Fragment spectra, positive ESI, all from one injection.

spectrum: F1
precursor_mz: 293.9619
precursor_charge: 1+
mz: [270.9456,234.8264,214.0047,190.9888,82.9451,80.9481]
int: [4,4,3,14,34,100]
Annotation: Reads as inorganic or metal-containing ion. Estimated probability 0.80. RT = 37 s

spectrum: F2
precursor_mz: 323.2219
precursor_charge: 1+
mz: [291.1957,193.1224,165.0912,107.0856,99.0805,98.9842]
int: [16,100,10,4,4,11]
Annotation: C19H31O4+; most likely C19H30O4 as [M+H]+. No structure assigned. Estimated probability 0.88. RT = 650 s.
Peaks:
  99.0805 C6H11O+
  165.0912 C10H13O2+
  193.1224 C12H17O2+
  291.1957 C18H27O3+ (CH4O lost)

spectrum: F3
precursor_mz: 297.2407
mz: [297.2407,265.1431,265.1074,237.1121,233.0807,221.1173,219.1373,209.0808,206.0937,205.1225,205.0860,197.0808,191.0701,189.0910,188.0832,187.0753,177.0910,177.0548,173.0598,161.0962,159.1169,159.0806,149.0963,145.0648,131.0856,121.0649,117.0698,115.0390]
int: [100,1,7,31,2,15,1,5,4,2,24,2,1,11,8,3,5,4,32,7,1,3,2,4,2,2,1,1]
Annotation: No confident formula. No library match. RT = 531 s

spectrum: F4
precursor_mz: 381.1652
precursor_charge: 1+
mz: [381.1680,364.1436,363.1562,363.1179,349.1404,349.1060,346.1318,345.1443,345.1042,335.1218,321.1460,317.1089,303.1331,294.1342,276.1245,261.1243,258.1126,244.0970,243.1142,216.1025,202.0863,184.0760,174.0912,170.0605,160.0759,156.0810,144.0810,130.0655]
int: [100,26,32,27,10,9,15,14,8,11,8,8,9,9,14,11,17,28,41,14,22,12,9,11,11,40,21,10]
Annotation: C18H25N2O7+; most likely C18H24N2O7 as [M+H]+. No structure assigned. Estimated probability 0.90. RT = 173 s.
Peaks:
  130.0655 C9H8N+
  144.0810 C10H10N+
  156.0810 C11H10N+
  160.0759 C10H10NO+
  170.0605 C11H8NO+
  174.0912 C11H12NO+
  184.0760 C12H10NO+
  202.0863 C12H12NO2+
  216.1025 C13H14NO2+
  244.0970 C14H14NO3+
  258.1126 C15H16NO3+
  261.1243 C14H17N2O3+
  294.1342 C15H20NO5+ (C3H5NO2 lost)
  345.1443 C18H21N2O5+ (2 H2O lost)
  349.1404 C17H21N2O6+ (CH4O lost)
  363.1562 C18H23N2O6+ (H2O lost)
  381.1680 C18H25N2O7+ (precursor)

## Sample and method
Source given for the study: environmental samples
Mass spectrometer: Q Exactive
Study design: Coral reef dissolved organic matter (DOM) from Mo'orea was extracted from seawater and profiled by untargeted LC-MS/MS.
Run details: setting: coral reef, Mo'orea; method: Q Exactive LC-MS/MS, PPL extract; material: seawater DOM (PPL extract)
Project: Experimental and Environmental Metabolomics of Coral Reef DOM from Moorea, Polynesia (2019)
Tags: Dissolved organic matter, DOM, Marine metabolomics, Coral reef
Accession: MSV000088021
